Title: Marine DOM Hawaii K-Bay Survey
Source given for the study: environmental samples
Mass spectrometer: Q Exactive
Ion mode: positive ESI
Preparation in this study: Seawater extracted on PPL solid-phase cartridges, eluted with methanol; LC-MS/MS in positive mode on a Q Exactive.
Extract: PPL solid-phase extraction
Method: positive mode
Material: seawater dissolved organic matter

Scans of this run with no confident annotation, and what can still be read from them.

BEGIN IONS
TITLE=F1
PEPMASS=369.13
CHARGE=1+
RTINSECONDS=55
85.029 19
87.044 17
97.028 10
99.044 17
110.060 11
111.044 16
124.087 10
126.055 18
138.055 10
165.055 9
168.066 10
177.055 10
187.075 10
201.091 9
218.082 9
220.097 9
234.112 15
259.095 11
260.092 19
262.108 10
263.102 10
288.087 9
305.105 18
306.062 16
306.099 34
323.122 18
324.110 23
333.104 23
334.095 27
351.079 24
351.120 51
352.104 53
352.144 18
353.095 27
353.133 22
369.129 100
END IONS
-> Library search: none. Formula: undetermined. Low-mass fragments fit 87.044 C4H7O2+, 85.029 C4H5O2+.

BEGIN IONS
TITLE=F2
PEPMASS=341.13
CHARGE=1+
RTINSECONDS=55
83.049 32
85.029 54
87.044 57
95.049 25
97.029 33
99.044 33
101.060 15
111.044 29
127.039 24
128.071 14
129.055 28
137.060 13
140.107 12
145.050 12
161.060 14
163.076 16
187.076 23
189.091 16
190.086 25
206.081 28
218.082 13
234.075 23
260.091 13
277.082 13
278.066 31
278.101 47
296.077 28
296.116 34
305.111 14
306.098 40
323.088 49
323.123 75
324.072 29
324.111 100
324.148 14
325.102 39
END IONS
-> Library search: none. Formula: undetermined. Low-mass fragments fit 87.044 C4H7O2+, 85.029 C4H5O2+.

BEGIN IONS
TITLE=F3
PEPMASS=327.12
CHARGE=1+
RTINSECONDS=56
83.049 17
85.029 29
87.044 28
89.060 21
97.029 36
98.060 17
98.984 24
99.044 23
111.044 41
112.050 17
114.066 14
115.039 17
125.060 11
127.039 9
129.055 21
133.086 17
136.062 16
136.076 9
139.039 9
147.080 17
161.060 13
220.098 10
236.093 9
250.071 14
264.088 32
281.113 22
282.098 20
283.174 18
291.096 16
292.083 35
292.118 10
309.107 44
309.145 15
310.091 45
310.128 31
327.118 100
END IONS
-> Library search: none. Formula: undetermined. Low-mass fragments fit 89.060 C4H9O2+, 87.044 C4H7O2+, 85.029 C4H5O2+. Often a marker: 89.060 (polyethylene glycol unit); isomers are possible.

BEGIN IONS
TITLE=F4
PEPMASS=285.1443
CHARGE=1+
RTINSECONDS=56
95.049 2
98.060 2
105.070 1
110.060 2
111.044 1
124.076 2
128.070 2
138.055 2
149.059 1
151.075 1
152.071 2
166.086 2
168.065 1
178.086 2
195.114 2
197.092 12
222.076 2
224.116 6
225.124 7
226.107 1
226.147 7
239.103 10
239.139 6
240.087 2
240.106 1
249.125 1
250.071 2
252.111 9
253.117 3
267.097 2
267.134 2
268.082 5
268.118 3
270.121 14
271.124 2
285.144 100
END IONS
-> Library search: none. Formula: undetermined.

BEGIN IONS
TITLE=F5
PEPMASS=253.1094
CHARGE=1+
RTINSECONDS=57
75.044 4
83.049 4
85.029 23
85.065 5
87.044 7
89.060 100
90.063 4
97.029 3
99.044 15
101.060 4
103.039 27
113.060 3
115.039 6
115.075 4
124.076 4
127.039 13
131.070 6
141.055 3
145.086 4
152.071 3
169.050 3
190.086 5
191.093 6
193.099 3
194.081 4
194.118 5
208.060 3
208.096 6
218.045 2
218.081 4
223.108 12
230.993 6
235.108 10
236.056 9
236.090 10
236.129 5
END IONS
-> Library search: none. Formula: undetermined. Low-mass fragments fit 115.039 C5H7O3+, 103.039 C4H7O3+, 89.060 C4H9O2+, 87.044 C4H7O2+, 85.029 C4H5O2+. Often a marker: 89.060 (polyethylene glycol unit); isomers are possible.

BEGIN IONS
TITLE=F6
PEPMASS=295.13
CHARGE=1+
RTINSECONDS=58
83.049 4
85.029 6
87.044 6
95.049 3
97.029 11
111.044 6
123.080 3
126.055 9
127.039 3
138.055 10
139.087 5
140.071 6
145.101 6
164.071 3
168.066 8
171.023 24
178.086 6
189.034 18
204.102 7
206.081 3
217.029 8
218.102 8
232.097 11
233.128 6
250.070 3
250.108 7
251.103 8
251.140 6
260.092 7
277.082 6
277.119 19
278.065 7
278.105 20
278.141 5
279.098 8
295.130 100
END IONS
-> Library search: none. Formula: undetermined. Low-mass fragments fit 145.101 C11H13+, 87.044 C4H7O2+, 85.029 C4H5O2+.

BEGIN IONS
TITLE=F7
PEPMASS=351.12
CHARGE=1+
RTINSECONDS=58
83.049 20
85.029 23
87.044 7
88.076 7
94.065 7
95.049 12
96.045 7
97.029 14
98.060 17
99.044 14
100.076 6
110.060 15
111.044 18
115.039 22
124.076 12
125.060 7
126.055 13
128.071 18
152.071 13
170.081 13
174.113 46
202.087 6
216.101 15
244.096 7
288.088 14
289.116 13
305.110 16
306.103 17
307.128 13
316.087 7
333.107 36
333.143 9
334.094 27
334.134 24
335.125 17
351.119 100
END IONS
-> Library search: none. Formula: undetermined. Low-mass fragments fit 115.039 C5H7O3+, 94.065 C6H8N+, 88.076 C4H10NO+, 87.044 C4H7O2+, 85.029 C4H5O2+.

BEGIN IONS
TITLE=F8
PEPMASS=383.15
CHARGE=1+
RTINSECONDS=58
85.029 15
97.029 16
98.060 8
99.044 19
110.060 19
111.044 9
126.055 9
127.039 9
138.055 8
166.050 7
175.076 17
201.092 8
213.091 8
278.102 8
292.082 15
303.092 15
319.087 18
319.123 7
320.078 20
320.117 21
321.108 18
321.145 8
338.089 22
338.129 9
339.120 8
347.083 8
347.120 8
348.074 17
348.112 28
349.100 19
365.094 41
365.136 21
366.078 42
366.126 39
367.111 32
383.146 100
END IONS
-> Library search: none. Formula: undetermined. Low-mass fragments fit 85.029 C4H5O2+.
